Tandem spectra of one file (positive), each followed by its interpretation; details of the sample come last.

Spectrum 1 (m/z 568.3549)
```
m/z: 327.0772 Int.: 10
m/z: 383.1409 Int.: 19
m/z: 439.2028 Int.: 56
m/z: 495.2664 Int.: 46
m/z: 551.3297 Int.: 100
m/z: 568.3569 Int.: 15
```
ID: Likely formula C34H47O4P ([M+NH4]+, ion C34H51NO4P+). Confidence 0.90. Retention 5.6 min.
Chance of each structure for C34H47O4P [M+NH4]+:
bis(2,4-ditert-butylphenyl) phenyl phosphate, CC(C)(C)c1ccc(OP(=O)(Oc2ccccc2)Oc2ccc(C(C)(C)C)cc2C(C)(C)C)c(C(C)(C)C)c1 (0.22)
CC(C)(C)c1ccc(OP(=O)(Oc2ccc(C(C)(C)C)cc2)Oc2ccc(C(C)(C)C)cc2C(C)(C)C)cc1 (in silico) (0.12)
not listed (0.66)
Peak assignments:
m/z 327.0772 C18H16O4P+
m/z 383.1409 C22H24O4P+
m/z 439.2028 C26H32O4P+
m/z 495.2664 C30H40O4P+
m/z 551.3297 C34H48O4P+
m/z 568.3569 C34H51NO4P+ precursor

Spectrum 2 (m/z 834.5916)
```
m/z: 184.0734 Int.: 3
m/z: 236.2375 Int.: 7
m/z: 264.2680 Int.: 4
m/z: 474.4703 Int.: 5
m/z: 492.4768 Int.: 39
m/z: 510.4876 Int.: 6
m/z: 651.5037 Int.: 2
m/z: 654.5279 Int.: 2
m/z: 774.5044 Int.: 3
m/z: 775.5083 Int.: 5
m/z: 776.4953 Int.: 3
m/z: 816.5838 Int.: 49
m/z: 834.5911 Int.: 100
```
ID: Tentatively the lipid Hex2Cer 32:1;O2 (C44H83NO13, [M+H]+). Confidence 0.57. Retention 5.2 min.
Peak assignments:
m/z 236.2375 C16H30N+
m/z 264.2680 C18H34N+
m/z 474.4703 C32H60NO+
m/z 492.4768 C32H62NO2+
m/z 510.4876 C32H64NO3+
m/z 651.5037 C35H71O10+
m/z 654.5279 C38H72NO7+
m/z 816.5838 C44H82NO12+
m/z 834.5911 C44H84NO13+ precursor

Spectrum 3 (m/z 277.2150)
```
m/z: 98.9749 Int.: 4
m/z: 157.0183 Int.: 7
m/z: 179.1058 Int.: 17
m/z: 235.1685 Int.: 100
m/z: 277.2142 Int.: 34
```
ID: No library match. Ranked ion formulas (unconfirmed): C18H29O2+ (40% of fragment height). Mass differences fit C3H6 to 235.1685. Retention 5.2 min.

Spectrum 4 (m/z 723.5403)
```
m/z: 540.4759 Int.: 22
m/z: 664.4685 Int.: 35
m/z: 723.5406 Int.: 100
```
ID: Tentatively the lipid SM 34:2;O2 (C39H77N2O6P, [M+Na]+). Confidence 0.55. Retention 5.2 min.
Peak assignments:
m/z 664.4685 C36H68NNaO6P+
m/z 723.5406 C39H77N2NaO6P+ precursor

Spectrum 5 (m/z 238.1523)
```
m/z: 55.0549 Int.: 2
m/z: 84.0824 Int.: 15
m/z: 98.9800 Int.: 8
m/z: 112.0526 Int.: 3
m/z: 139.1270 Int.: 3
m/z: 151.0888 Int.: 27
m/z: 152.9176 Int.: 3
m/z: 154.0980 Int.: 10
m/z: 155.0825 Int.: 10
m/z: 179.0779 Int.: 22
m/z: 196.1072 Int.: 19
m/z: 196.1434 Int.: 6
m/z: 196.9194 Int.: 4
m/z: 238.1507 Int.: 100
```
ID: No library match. No confident formula. Mass differences fit C2H2O to 196.1434. Fragments with one fitting formula: 55.0549 C4H7+. Retention 5.0 min.

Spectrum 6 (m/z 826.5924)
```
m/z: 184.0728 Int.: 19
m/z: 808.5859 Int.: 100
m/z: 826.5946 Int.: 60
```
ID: Likely formula C46H84NO9P ([M+H]+, ion C46H85NO9P+). Class: Glycerophospholipids. Confidence 0.84. Retention 5.2 min.
Peak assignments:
m/z 184.0728 C5H15NO4P+
m/z 808.5859 C46H83NO8P+
m/z 826.5946 C46H85NO9P+ precursor

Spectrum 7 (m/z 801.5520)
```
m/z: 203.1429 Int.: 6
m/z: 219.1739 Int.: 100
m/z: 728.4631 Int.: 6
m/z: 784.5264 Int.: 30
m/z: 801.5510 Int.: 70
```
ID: Tentatively Irganox 3114, CC(C)(C)c1cc(Cn2c(=O)n(Cc3cc(C(C)(C)C)c(O)c(C(C)(C)C)c3)c(=O)n(Cc3cc(C(C)(C)C)c(O)c(C(C)(C)C)c3)c2=O)cc(C(C)(C)C)c1O (C48H69N3O6, [M+NH4]+). Class: Benzene and substituted derivatives. Confidence 0.66. Retention 5.5 min.
Chance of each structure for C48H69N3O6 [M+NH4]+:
Irganox 3114, CC(C)(C)c1cc(Cn2c(=O)n(Cc3cc(C(C)(C)C)c(O)c(C(C)(C)C)c3)c(=O)n(Cc3cc(C(C)(C)C)c(O)c(C(C)(C)C)c3)c2=O)cc(C(C)(C)C)c1O (0.66)
not listed (0.34)
Peak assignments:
m/z 203.1429 C14H19O+
m/z 219.1739 C15H23O+
m/z 728.4631 C44H62N3O6+
m/z 784.5264 C48H70N3O6+
m/z 801.5510 C48H73N4O6+ precursor

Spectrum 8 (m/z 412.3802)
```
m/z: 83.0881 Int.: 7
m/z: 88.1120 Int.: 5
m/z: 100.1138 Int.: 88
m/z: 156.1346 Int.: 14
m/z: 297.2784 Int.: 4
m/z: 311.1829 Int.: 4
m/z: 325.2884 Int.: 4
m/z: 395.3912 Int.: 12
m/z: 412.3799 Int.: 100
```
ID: Ion formula probably C25H50NO3+. This scan alone may not settle the call. Retention 5.5 min.

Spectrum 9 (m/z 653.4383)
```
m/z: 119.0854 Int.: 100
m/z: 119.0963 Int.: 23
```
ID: Ion formula probably C40H61O7+. This ion alone may not settle the call. Confidence 0.54. Retention 5.4 min.
Peak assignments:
m/z 119.0854 C9H11+

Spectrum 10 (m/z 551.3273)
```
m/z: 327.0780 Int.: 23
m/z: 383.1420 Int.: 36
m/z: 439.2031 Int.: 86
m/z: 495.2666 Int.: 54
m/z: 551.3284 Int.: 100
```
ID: Tentatively bis(2,4-ditert-butylphenyl) phenyl phosphate, CC(C)(C)c1ccc(OP(=O)(Oc2ccccc2)Oc2ccc(C(C)(C)C)cc2C(C)(C)C)c(C(C)(C)C)c1 (C34H47O4P, [M+H]+). Class: Organic phosphoric acids and derivatives. Confidence 0.55. Retention 5.6 min.
Chance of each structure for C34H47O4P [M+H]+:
bis(2,4-ditert-butylphenyl) phenyl phosphate, CC(C)(C)c1ccc(OP(=O)(Oc2ccccc2)Oc2ccc(C(C)(C)C)cc2C(C)(C)C)c(C(C)(C)C)c1 (0.55)
not listed (0.45)
Peak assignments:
m/z 327.0780 C18H16O4P+
m/z 383.1420 C22H24O4P+
m/z 439.2031 C26H32O4P+
m/z 495.2666 C30H40O4P+
m/z 551.3284 C34H48O4P+ precursor

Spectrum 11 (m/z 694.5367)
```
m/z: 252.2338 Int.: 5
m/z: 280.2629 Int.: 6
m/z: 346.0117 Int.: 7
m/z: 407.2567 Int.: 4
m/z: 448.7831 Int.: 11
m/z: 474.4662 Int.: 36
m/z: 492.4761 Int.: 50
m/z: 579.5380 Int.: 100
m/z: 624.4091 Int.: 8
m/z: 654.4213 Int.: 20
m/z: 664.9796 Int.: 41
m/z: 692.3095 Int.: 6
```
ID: Ion formula probably C37H77NO8P+. This scan alone may not settle the call. Retention 5.1 min.

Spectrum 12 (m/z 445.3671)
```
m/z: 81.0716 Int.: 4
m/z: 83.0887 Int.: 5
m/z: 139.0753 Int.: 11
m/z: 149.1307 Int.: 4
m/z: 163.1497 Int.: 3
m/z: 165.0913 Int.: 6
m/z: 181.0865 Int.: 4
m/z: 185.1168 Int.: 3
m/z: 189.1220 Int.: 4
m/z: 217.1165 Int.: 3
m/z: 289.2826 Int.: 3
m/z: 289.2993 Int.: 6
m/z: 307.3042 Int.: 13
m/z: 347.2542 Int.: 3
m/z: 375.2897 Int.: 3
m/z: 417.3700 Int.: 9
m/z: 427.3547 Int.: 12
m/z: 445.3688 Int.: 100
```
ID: Ion formula probably C29H49O3+. Retention 5.6 min.

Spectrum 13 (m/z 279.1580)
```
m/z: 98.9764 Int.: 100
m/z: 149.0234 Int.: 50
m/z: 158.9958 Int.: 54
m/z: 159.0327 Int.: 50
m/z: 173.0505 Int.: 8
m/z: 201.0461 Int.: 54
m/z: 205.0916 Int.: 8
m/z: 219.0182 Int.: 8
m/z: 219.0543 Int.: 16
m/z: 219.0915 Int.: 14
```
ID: Likely calcium adduct ion: CaC10H27N2O4+. Confidence 0.73. Retention 5.3 min.

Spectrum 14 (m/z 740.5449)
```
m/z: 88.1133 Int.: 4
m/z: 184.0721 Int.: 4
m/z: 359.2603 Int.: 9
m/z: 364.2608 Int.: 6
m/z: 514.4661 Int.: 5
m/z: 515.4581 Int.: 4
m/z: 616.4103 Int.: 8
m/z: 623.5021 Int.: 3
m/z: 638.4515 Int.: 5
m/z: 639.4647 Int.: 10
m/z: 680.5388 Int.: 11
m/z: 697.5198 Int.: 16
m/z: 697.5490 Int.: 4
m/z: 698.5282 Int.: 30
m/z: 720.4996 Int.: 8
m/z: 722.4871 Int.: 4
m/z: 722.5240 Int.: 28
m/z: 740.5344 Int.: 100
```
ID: Ion formula probably C38H79NO10P+. This ion alone may not settle the call. Retention 5.1 min.

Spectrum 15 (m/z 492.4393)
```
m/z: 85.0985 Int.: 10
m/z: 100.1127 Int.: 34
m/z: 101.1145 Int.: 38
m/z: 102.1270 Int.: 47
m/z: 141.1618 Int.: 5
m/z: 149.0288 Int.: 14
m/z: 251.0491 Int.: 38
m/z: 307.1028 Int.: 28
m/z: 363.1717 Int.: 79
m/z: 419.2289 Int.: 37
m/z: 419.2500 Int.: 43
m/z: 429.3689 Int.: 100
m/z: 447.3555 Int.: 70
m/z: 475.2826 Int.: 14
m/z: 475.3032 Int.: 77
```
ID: Ion formula probably C31H58NO3+. This scan alone may not settle the call. Retention 5.4 min.

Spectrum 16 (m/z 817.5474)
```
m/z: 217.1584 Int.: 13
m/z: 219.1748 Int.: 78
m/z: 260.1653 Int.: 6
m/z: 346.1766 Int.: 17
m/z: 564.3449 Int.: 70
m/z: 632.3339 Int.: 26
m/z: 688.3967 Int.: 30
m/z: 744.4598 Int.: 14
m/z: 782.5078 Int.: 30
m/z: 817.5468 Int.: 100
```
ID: Likely formula C48H69N3O7 ([M+NH4]+, ion C48H73N4O7+). Class: Benzene and substituted derivatives. Confidence 0.74. Retention 5.2 min.
Chance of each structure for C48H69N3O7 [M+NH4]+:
CC(C)(C)c1cc(Cn2c(=O)n(Cc3cc(C(C)(C)C)c(O)c(C(C)(C)C)c3)c(=O)n(C(O)c3cc(C(C)(C)C)c(O)c(C(C)(C)C)c3)c2=O)cc(C(C)(C)C)c1O (in silico) (0.12)
CC(C)(C)c1cc(Cn2c(=O)n(Cc3cc(C(C)(C)C)c(O)c(C(C)(C)C)c3)c(=O)n(Cc3cc(C(C)(C)C)c(O)c(C(C)(C)CO)c3)c2=O)cc(C(C)(C)C)c1O (in silico) (0.04)
not listed (0.84)
Peak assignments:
m/z 217.1584 C15H21O+
m/z 219.1748 C15H23O+
m/z 260.1653 C16H22NO2+
m/z 346.1766 C18H24N3O4+
m/z 564.3449 C33H46N3O5+
m/z 632.3339 C36H46N3O7+
m/z 688.3967 C40H54N3O7+
m/z 744.4598 C44H62N3O7+
m/z 782.5078 C48H68N3O6+
m/z 817.5468 C48H73N4O7+ precursor

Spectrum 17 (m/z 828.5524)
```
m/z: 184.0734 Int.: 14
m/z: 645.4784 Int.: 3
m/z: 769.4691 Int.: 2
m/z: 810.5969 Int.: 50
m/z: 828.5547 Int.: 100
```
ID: Ion formula probably C48H79NO8P+. Retention 5.4 min.

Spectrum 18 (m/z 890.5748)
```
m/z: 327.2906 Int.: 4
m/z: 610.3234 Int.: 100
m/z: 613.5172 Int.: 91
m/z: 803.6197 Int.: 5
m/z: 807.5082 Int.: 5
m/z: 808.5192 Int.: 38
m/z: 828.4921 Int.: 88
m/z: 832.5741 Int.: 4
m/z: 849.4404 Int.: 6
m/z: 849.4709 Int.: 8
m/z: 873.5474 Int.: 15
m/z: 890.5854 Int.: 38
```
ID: The ion is C46H85NO13P+. Retention 5.6 min.

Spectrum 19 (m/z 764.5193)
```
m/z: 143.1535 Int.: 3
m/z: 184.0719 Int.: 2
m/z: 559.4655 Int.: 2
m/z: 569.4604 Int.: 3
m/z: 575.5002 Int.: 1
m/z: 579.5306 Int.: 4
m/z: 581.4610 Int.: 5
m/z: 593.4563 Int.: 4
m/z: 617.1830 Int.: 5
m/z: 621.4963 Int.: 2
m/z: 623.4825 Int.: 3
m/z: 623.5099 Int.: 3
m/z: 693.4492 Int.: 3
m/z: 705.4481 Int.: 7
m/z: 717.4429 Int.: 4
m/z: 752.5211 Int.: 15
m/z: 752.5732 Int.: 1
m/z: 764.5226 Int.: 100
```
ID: Likely formula C41H76NO8P ([M+Na]+, ion C41H76NNaO8P+). This scan alone may not settle the call. Confidence 0.85. Retention 5.5 min.
Peak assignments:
m/z 569.4604 C37H61O4+
m/z 575.5002 C35H68NaO4+
m/z 623.4825 C37H68O5P+
m/z 693.4492 C37H67NaO8P+
m/z 705.4481 C38H67NaO8P+
m/z 764.5226 C41H76NNaO8P+ precursor

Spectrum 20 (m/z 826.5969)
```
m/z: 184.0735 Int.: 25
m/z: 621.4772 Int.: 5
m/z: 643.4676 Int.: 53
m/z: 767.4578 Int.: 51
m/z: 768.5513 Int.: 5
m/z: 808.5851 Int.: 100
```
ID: Probably PC 38:4;O, C46H84NO9P, as [M+H]+. This ion alone may not settle the call. Confidence 0.75. Retention 5.5 min.
Peak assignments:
m/z 184.0735 C5H15NO4P+
m/z 768.5513 C43H79NO8P+
m/z 808.5851 C46H83NO8P+

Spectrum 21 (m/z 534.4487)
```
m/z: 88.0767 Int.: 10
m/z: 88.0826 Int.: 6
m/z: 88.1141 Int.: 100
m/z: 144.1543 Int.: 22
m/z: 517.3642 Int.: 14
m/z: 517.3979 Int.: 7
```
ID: Ion formula probably C33H60NO4+. This scan alone may not settle the call. Retention 5.4 min.

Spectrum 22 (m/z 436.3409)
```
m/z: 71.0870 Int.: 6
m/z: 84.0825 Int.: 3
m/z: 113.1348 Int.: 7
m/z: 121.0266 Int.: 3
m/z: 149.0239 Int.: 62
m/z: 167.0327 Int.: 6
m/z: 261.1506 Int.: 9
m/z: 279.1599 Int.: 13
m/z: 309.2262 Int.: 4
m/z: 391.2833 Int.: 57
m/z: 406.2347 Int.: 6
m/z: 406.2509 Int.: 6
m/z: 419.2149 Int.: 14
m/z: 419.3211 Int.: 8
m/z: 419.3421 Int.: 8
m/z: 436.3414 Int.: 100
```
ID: Ion formula probably C26H46NO4+. This scan alone may not settle the call. Confidence 0.70. Retention 5.1 min.
Chance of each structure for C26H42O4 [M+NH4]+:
Dinonyl phthalate, CCCCCCCCCOC(=O)c1ccccc1C(=O)OCCCCCCCCC (0.14)
Octyl decyl phthalate, CCCCCCCCCCOC(=O)c1ccccc1C(=O)OCCCCCCCC (0.09)
1-O-heptyl 2-O-undecyl benzene-1,2-dicarboxylate, CCCCCCCCCCCOC(=O)c1ccccc1C(=O)OCCCCCCC (0.05)
2-octadecoxycarbonylbenzoic acid, CCCCCCCCCCCCCCCCCCOC(=O)c1ccccc1C(=O)O (0.03)
not listed (0.69)
Peak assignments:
m/z 149.0239 C8H5O3+
m/z 279.1599 C16H23O4+
m/z 391.2833 C24H39O4+
m/z 419.3421 C26H45NO3+•
m/z 436.3414 C26H46NO4+ precursor

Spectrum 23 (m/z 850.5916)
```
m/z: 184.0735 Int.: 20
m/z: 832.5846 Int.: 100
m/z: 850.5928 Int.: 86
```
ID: Probably PC 40:6;O, C48H84NO9P, as [M+H]+. Confidence 0.82. Retention 5.1 min.
Peak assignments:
m/z 184.0735 C5H15NO4P+
m/z 832.5846 C48H83NO8P+
m/z 850.5928 C48H85NO9P+ precursor

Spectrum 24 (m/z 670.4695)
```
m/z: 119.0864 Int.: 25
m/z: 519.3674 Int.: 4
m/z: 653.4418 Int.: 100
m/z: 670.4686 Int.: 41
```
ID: Likely formula C40H60O7 ([M+NH4]+, ion C40H64NO7+). Confidence 0.79. Retention 5.3 min.
Chance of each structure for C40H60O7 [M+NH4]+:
CCCCCCCCCCCCCCCCCC(=O)OCC(O)C1OC(c2ccc(C)cc2)OC2COC(c3ccc(C)cc3)OC21 (0.30)
CCCCCCCCCCCCCCCCCC(=O)OCC(O)C1OC(c2ccc(C)c(C)c2)OC2COC(c3ccccc3)OC21 (in silico) (0.03)
CCCCCCCCCCCCCCCC(=O)OCC(O)C1OC(c2ccc(CC)cc2)OC2COC(c3ccc(CC)cc3)OC21 (in silico) (0.03)
not listed (0.64)
Peak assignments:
m/z 119.0864 C9H11+
m/z 519.3674 C31H51O6+
m/z 653.4418 C40H61O7+
m/z 670.4686 C40H64NO7+ precursor

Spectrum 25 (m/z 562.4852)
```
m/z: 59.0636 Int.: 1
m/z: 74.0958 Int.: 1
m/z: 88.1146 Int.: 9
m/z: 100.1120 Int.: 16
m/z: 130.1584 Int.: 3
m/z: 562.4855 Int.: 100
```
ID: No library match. No confident formula. Fragments with one fitting formula: 130.1584 C8H20N+, 100.1120 C6H14N+, 74.0958 C4H12N+. Retention 5.0 min.

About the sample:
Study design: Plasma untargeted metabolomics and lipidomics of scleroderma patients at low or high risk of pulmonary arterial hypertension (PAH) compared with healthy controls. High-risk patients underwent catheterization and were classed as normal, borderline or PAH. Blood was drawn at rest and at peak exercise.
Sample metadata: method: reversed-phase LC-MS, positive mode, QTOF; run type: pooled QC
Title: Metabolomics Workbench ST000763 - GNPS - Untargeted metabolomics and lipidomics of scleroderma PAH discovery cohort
